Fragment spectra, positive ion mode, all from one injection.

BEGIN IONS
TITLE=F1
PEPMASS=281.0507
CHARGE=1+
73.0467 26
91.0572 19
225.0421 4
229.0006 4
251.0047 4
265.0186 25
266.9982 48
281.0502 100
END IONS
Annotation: Reads as siloxane background ion. Confidence 0.95. Eluted at 23.0 min.

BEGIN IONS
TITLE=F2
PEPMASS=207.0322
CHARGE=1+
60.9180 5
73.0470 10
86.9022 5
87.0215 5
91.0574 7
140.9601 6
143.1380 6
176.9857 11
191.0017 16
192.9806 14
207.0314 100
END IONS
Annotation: Reads as metal adduct ion. Confidence 0.51. Eluted at 23.0 min.

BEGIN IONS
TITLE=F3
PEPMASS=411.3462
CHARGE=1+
57.0700 83 C4H9+
71.0854 100 C5H11+
81.0698 76 C6H9+
83.0857 29 C6H11+
85.1011 87 C6H13+
95.0854 90 C7H11+
103.8839 18
109.1012 27 C8H13+
135.0655 21 C5H11O4+
137.1339 20
155.1428 43 C10H19O+
183.1739 30 C12H23O+
250.8392 23
411.3453 64 C25H47O4+ precursor
END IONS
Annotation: Ion formula probably C25H47O4+. Eluted at 23.1 min.

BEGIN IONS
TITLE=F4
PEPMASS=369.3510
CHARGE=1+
57.0699 21 C4H9+
67.0542 18 C5H7+
71.0855 24 C5H11+
81.0699 28 C6H9+
95.0851 54 C7H11+
109.1010 59 C8H13+
110.1063 27
135.1168 41 C10H15+
147.1162 52 C11H15+
161.1322 58 C12H17+
175.1483 22 C13H19+
184.9658 23
241.0175 23
369.3509 100 C27H45+ precursor
END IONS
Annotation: [M+H-2H2O]+ of C27H48O2; a weak lead is 5-beta-cholestan-3-beta,6-beta-diol, CC(C)CCCC(C)C1CCC2C3CC(O)C4CC(O)CCC4(C)C3CCC12C or something close to it. Likely class: Steroids and steroid derivatives. Confidence 0.66. Eluted at 23.1 min.

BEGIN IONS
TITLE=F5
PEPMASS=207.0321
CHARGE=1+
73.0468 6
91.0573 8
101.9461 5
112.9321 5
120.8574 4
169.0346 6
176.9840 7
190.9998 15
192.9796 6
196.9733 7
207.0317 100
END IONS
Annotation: Reads as metal adduct ion. Confidence 0.51. Eluted at 23.2 min.

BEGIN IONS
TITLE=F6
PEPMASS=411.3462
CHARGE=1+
57.0700 100 C4H9+
67.0540 21 C5H7+
71.0854 68 C5H11+
81.0697 53 C6H9+
85.1009 53 C6H13+
95.0854 83 C7H11+
109.1013 23 C8H13+
128.1195 16
137.8560 15
155.1432 29 C10H19O+
183.1731 21 C12H23O+
204.9872 17
269.2612 18
359.3465 17
359.6572 18
411.3451 69 C25H47O4+ precursor
END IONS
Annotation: Ion formula probably C25H47O4+. Eluted at 23.2 min.

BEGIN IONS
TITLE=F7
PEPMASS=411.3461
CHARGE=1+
57.0700 73 C4H9+
67.0542 19 C5H7+
68.0866 13
71.0854 100 C5H11+
72.9351 15
81.0697 51 C6H9+
83.0855 18 C6H11+
85.1012 54 C6H13+
95.0855 80 C7H11+
109.1008 25 C8H13+
155.1425 38 C10H19O+
173.8715 14
183.1744 17 C12H23O+
208.8152 15
323.2385 16
408.7513 15
411.3453 60 C25H47O4+ precursor
END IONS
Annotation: Ion formula probably C25H47O4+. Eluted at 23.3 min.

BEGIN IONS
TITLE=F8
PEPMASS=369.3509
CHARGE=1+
81.0697 41 C6H9+
83.0854 25 C6H11+
91.9930 35
95.0854 79 C7H11+
97.1012 21 C7H13+
109.1011 44 C8H13+
111.1084 20
111.1162 21 C8H15+
123.1170 27 C9H15+
135.1163 47 C10H15+
147.1164 100 C11H15+
161.1321 73 C12H17+
163.8530 20
175.1473 24 C13H19+
193.9322 23
215.1788 34 C16H23+
336.7912 24
369.3502 85 C27H45+ precursor
END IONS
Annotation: [M+H-2H2O]+ of C27H48O2; a weak lead is 5-beta-cholestan-3-beta,6-beta-diol, CC(C)CCCC(C)C1CCC2C3CC(O)C4CC(O)CCC4(C)C3CCC12C or something close to it. Likely class: Steroids and steroid derivatives. Confidence 0.66. Eluted at 23.4 min.

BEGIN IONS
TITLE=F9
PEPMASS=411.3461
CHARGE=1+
57.0700 100 C4H9+
58.9161 15
67.0542 26 C5H7+
71.0855 95 C5H11+
81.0697 57 C6H9+
83.0855 28 C6H11+
85.1010 61 C6H13+
95.0853 100 C7H11+
109.1008 52 C8H13+
155.1430 43 C10H19O+
174.0179 18
183.1742 20 C12H23O+
411.3452 38 C25H47O4+ precursor
END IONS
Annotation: Ion formula probably C25H47O4+. Eluted at 23.5 min.

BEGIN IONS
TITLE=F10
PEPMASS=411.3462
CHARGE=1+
51.9837 11
57.0699 81 C4H9+
67.0542 21 C5H7+
71.0853 74 C5H11+
81.0696 42 C6H9+
85.1011 62 C6H13+
91.9965 16
95.0854 100 C7H11+
109.1011 34 C8H13+
155.1429 33 C10H19O+
214.1497 18
369.9155 17
411.3472 54 C25H47O4+ precursor
END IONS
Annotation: Ion formula probably C25H47O4+. Eluted at 23.6 min.

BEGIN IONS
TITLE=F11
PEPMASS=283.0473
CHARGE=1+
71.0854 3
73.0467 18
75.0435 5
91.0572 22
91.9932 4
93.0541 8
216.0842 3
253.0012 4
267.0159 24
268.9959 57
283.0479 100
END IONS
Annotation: By mass alone: 93.0541 C3H9O3+, 75.0435 C3H7O2+. Eluted at 23.7 min.

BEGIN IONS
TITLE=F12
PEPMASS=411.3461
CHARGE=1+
55.0501 15
57.0456 16
57.0700 66 C4H9+
71.0856 100 C5H11+
81.0697 52 C6H9+
83.0850 31 C6H11+
85.1011 89 C6H13+
95.0853 72 C7H11+
109.1012 34 C8H13+
155.1431 42 C10H19O+
411.3465 77 C25H47O4+ precursor
END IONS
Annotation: Ion formula probably C25H47O4+. Eluted at 23.7 min.

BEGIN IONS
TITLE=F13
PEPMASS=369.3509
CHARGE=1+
51.9428 15
67.0541 14 C5H7+
71.0852 18 C5H11+
77.0174 15
81.0697 26 C6H9+
88.9738 15
91.9946 27
95.0854 43 C7H11+
109.1012 39 C8H13+
135.1166 37 C10H15+
140.9793 18
147.1166 66 C11H15+
161.1321 44 C12H17+
207.2097 17 C15H27+
233.9244 20
243.2092 18
369.3495 100 C27H45+ precursor
END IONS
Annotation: Ion formula probably C27H45+. Confidence 0.85. Eluted at 23.7 min.
Candidates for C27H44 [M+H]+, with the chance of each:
- 9,10-seco-5,7,10(19)-cholestatriene, C=C1CCCCC1=CC=C1CCCC2(C)C1CCC2C(C)CCCC(C)C 6%
- C=CC(C(C)C)C(C)C1CCC2C3CC=C4CCCCC4(C)C3CCC12C 5%
- CC(C)CCCC(C)C1CCC2C3C(CCC12C)C1(C)CCC=CC12CC32 4%
- none of these 85%

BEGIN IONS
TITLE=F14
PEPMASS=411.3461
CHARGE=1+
51.0584 16
55.0025 16
57.0701 100 C4H9+
67.0541 33 C5H7+
71.0855 99 C5H11+
77.0624 19
78.0263 21
81.0697 59 C6H9+
83.0855 29 C6H11+
85.1009 99 C6H13+
95.0855 92 C7H11+
109.1011 27 C8H13+
121.1116 26
155.1430 56 C10H19O+
183.1736 29 C12H23O+
411.3468 70 C25H47O4+ precursor
END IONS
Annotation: Ion formula probably C25H47O4+. Eluted at 23.8 min.

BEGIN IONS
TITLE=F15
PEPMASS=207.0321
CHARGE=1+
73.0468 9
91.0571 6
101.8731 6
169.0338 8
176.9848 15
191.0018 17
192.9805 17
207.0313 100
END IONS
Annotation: Reads as metal adduct ion. Confidence 0.51. Eluted at 23.9 min.

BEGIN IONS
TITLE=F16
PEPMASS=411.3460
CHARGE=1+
57.0699 82 C4H9+
59.9742 15
67.0542 19 C5H7+
71.0854 87 C5H11+
81.0697 61 C6H9+
85.1010 77 C6H13+
95.0854 100 C7H11+
109.1011 27 C8H13+
155.1431 31 C10H19O+
183.1739 24 C12H23O+
201.2082 23
215.8319 20
272.0735 24
314.1930 25
337.7323 23
411.3454 58 C25H47O4+ precursor
END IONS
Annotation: Ion formula probably C25H47O4+. Eluted at 23.9 min.

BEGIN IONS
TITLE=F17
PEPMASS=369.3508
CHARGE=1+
71.0854 30 C5H11+
81.0698 30 C6H9+
83.0853 19 C6H11+
91.9942 21
95.0853 38 C7H11+
107.0861 18 C8H11+
109.1010 53 C8H13+
135.1165 31 C10H15+
141.9083 20
147.1167 59 C11H15+
161.1325 49 C12H17+
196.2299 20
369.3495 100 C27H45+ precursor
END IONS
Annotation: [M+H-2H2O]+ of C27H48O2; a weak lead is 5-beta-cholestan-3-beta,6-beta-diol, CC(C)CCCC(C)C1CCC2C3CC(O)C4CC(O)CCC4(C)C3CCC12C or something close to it. Likely class: Steroids and steroid derivatives. Confidence 0.66. Eluted at 24.0 min.

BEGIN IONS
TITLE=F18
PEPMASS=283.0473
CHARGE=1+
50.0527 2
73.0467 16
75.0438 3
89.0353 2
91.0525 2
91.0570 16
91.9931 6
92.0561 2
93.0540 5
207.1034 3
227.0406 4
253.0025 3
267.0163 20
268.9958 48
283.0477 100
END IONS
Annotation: By mass alone: 93.0540 C3H9O3+, 75.0438 C3H7O2+. Eluted at 24.0 min.

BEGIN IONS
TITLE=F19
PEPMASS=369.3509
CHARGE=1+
57.0701 42 C4H9+
81.0697 58 C6H9+
89.9919 27
91.9944 35
95.0854 72 C7H11+
109.1010 53 C8H13+
129.0908 26
135.1170 48 C10H15+
141.1257 25
147.1162 68 C11H15+
149.1332 34
161.1322 85 C12H17+
216.8178 26
369.3504 100 C27H45+ precursor
END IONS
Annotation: [M+H-2H2O]+ of C27H48O2; a weak lead is 5-beta-cholestan-3-beta,6-beta-diol, CC(C)CCCC(C)C1CCC2C3CC(O)C4CC(O)CCC4(C)C3CCC12C or something close to it. Likely class: Steroids and steroid derivatives. Confidence 0.65. Eluted at 24.1 min.

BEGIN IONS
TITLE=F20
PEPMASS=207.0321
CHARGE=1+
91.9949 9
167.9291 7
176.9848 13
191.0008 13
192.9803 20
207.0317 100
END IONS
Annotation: Reads as inorganic or metal-containing ion. Confidence 0.65. Eluted at 24.1 min.

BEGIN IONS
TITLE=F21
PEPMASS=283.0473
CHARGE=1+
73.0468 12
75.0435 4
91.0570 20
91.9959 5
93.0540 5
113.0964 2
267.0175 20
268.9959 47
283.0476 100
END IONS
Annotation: By mass alone: 113.0964 C7H13O+, 93.0540 C3H9O3+, 75.0435 C3H7O2+. Eluted at 24.1 min.

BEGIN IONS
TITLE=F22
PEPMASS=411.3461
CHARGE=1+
55.0545 18 C4H7+
57.0701 93 C4H9+
71.0855 100 C5H11+
74.9168 16
81.0698 63 C6H9+
85.1010 62 C6H13+
86.0414 18
91.9944 24
95.0854 89 C7H11+
109.1008 40 C8H13+
121.1610 21
155.1430 34 C10H19O+
379.4399 19
398.0746 24
411.3449 56 C25H47O4+ precursor
END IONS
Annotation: Ion formula probably C25H47O4+. Eluted at 24.1 min.

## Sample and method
Organism: Homo sapiens
Instrument: Thermo Q Exactive Orbitrap
Preparation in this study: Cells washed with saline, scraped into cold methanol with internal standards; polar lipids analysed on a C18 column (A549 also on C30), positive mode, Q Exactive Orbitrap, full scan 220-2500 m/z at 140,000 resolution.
Method: reversed phase C18, positive mode
Genotype: wild type
Time: 24 hours
Treatment: 13C3 serine tracer
Strain: A549
Material: lung cancer cells
Data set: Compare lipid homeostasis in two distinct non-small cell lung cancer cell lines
